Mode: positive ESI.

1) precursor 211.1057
    89.0598 (100) <C4H9O2+>
    98.0213 (18) <C2H5NNaO2+>
    101.0598 (27) <C5H9O2+>
    105.0337 (13) <C7H5O+>
    110.0602 (44) <C6H8NO+>
    133.0862 (46) <C6H13O3+>
    149.0600 (24)
    166.0501 (11)
    195.1232 (69)
    211.1063 (38) <C8H16N2NaO3+ precursor>
What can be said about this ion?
Ion C8H16N2NaO3+, likely [M+Na]+ of C8H16N2O3; structure open. Class: Carboxylic acids and derivatives. This ion alone may not settle the call. Estimated probability 0.90. tR 0.6 min.

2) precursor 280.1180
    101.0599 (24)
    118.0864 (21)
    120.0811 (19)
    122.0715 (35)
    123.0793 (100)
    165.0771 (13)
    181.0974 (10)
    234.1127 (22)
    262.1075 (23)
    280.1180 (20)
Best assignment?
The ion is C14H18NO5+. tR 0.6 min.

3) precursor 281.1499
    55.0548 (20) <C4H7+>
    72.0811 (62) <C4H10N+>
    99.0442 (27) <C5H7O2+>
    101.0598 (35) <C5H9O2+>
    122.0716 (17)
    123.0792 (44)
    136.0760 (100) <C8H10NO+>
    163.0868 (23) <C9H11N2O+>
    238.1074 (21) <C12H16NO4+>
    281.1494 (93) <C14H21N2O4+ precursor>
What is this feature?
Tentatively Val-Tyr, CC(C)C(N)C(=O)NC(Cc1ccc(O)cc1)C(=O)O or a related isomer (C14H20N2O4, [M+H]+). Class: Carboxylic acids and derivatives. Estimated probability 0.54. tR 0.6 min.
Ranked candidates for C14H20N2O4 [M+H]+: Val-Tyr, CC(C)C(N)C(=O)NC(Cc1ccc(O)cc1)C(=O)O (15%); Tyrosyl-Valine, CC(C)C(NC(=O)C(N)Cc1ccc(O)cc1)C(=O)O (6%); something else (79%)

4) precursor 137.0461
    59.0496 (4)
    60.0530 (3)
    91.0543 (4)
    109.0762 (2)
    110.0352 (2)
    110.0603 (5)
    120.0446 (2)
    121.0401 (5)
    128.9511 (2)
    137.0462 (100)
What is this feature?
Tentative composition C5H5N4O+. A better scan would help confirm this. tR 0.7 min.

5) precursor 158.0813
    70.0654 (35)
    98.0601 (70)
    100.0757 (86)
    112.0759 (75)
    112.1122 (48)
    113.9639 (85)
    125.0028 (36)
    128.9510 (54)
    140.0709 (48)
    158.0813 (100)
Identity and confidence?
Ion C7H12NO3+, likely [M+H]+ of C7H11NO3; structure open. tR 0.6 min.

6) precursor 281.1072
    55.0548 (25) <C4H7+>
    72.0811 (52) <C4H10N+>
    101.0599 (64) <C5H9O2+>
    118.0865 (21) <C5H12NO2+>
    122.0715 (27) <C6H8N3+>
    123.0793 (75) <C6H9N3+•>
    136.0762 (29) <C8H10NO+>
    163.0867 (24) <C9H11N2O+>
    181.0974 (33) <C9H13N2O2+>
    281.1068 (100) <C12H17N4O2S+ precursor>
What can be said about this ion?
Ion C12H17N4O2S+, likely [M+H]+ of C12H16N4O2S; structure open. A better scan would help confirm this. Estimated probability 0.75. tR 0.6 min.
Ranked candidates: Cc1ncc(Cn2c(C)c(CCO)sc2=O)c(N)n1 as [M+H]+ (38%); Cc1ncc(C[n+]2csc(CCOO)c2C)c(N)n1 as [M]+ (5%); CC1=C(CCO)S(=O)C=[N+]1Cc1cnc(C)nc1N as [M]+ (3%); something else (54%)

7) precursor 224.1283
    55.0547 (24) <C4H7+>
    58.0656 (14) <C3H8N+>
    93.0700 (28) <C7H9+>
    101.0598 (43) <C5H9O2+>
    121.0651 (19) <C8H9O+>
    123.0919 (52)
    126.0553 (15) <C6H8NO2+>
    163.0965 (14)
    165.0549 (33) <C9H9O3+>
    224.1284 (100) <C12H18NO3+ precursor>
What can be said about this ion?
Tentative composition C12H18NO3+. Estimated probability 0.89. tR 0.6 min.

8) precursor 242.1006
    84.0446 (22) <C4H6NO+>
    86.0965 (26) <C5H12N+>
    101.0599 (10) <C5H9O2+>
    129.0662 (9)
    132.1023 (11) <C6H14NO2+>
    142.0503 (23) <C6H8NO3+>
    197.1290 (26)
    208.0609 (9)
    224.1648 (11)
    242.1006 (100) <C9H17NNaO5+ precursor>
Identity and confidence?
Tentative composition C9H17NNaO5+. A better scan would help confirm this. Estimated probability 0.76. tR 0.7 min.
Ranked candidates for C9H17NO5 [M+Na]+: pantothenic acid, CC(C)(CO)C(O)C(=O)NCCC(=O)O (20%); something else (80%)

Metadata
Source: Homo sapiens
Instrument: Q Exactive
Study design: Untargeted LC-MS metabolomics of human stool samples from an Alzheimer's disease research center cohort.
Material: stool
Project: U19 Stanford ADRC Samples
